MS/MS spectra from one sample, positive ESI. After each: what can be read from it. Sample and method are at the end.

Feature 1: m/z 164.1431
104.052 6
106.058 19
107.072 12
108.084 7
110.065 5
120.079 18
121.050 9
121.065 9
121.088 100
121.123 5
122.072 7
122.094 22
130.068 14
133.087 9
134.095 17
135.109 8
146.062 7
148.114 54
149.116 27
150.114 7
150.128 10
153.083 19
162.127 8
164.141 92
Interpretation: Ion C11H18N+, likely [M+H]+ of C11H17N; structure open. Elutes at 178 s.

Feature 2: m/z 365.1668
140.005 4
147.041 5
151.028 5
169.076 7 C11H9N2+
188.077 4
191.066 5
194.080 100
195.082 18
196.069 4
196.094 21 C8H15NNaO3+
197.112 6
198.088 5 C11H13NNaO+
201.097 6
204.142 4
212.090 5
215.128 6 C11H19O4+
235.104 6 C10H16N2NaO3+
243.118 9 C10H20NaO5+
245.122 4
263.139 6
271.083 7
271.111 7 C11H20NaO6+ (C5H6N2 lost)
272.096 5
273.126 7 C15H17N2O3+ (CH9NaO3 lost)
276.159 7
289.122 4
291.160 8
306.145 5
Interpretation: Tentative composition C16H26N2NaO6+. This ion alone may not settle the call. Elutes at 154 s.

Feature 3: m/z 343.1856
98.066 3
102.053 3
114.088 3
130.049 100 C5H8NO3+
131.053 11
154.084 4
156.105 3
158.000 3
166.091 3
169.025 3
169.073 10
169.108 4
170.081 8 C8H12NO3+
172.095 29 C8H14NO3+
173.102 10
197.067 4
201.088 3
204.015 3
209.137 4
233.031 4
246.063 3
248.081 3
251.155 3
262.109 3
326.114 3
327.089 3
328.081 3
341.167 6
Interpretation: Tentative composition C16H27N2O6+. This ion alone may not settle the call. Elutes at 150 s.

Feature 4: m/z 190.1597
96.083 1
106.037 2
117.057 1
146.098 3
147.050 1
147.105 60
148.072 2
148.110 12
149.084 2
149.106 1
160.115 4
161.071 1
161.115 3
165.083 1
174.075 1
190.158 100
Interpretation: Tentative formulas, best first: C13H20N+, score 0.70. If right, neutral C13H19N, [M+H]+. Elutes at 179 s.

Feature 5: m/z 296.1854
99.032 5
106.066 9 C7H8N+
107.069 10 C4H11O3+
121.045 5
162.056 5 C9H8NO2+
165.076 5
167.048 6
167.101 6
176.142 14 C12H18N+
178.114 5
188.071 6
191.119 7
201.106 5
204.140 100 C13H18NO+ (C3H8O3 lost)
205.140 12
211.131 6 C12H19O3+ (C4H7NO lost)
219.128 5
222.151 23 C13H20NO2+ (C3H6O2 lost)
225.077 5
234.127 8
235.139 6
236.105 6
237.126 9
276.150 8
277.163 7
278.166 7
280.098 6
296.182 25 C16H26NO4+ precursor
Interpretation: Tentative composition C16H26NO4+. Elutes at 165 s.

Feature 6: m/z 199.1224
95.082 3
114.993 3
115.053 3 C9H7+ (C4H8N2 lost)
117.074 7
130.064 11 C9H8N+ (C4H7N lost)
131.074 20
132.076 8
135.092 4 C8H11N2+ (C5H4 lost)
144.079 14 C10H10N+ (C3H5N lost)
145.085 4
148.080 4
157.077 3 C10H9N2+ (C3H6 lost)
158.098 8
159.102 6
167.078 11
169.080 3
170.060 3
170.093 4
171.094 8
172.113 6 C12H14N+ (HCN lost)
174.971 3
181.087 6
182.097 26 C13H12N+ (NH3 lost)
183.102 4
184.092 4
185.106 4 C12H13N2+ (CH2 lost)
197.156 5
199.122 100 C13H15N2+ precursor
Interpretation: Tentative composition C13H15N2+. Elutes at 164 s.

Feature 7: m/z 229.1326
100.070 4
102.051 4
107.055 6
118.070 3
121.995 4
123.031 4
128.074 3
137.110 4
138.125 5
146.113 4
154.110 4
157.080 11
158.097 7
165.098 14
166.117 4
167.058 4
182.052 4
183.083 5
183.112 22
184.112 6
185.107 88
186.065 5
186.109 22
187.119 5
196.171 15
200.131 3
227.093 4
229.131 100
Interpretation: Tentative formulas, best first: C14H17N2O+, score 0.10. Elutes at 90 s.

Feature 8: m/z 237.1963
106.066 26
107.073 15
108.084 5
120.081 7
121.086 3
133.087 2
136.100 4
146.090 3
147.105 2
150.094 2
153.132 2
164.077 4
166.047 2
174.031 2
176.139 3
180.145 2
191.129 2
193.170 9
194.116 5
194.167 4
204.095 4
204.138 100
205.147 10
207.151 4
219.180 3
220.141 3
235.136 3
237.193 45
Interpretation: Tentative formulas, best first: C14H25N2O+, score 0.16. Elutes at 195 s.

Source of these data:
Source given for the study: animalia
Instrument: maXis
Preparation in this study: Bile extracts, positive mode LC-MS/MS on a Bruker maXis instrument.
This injection: method: positive mode LC-MS/MS, maXis; material: bile
Title: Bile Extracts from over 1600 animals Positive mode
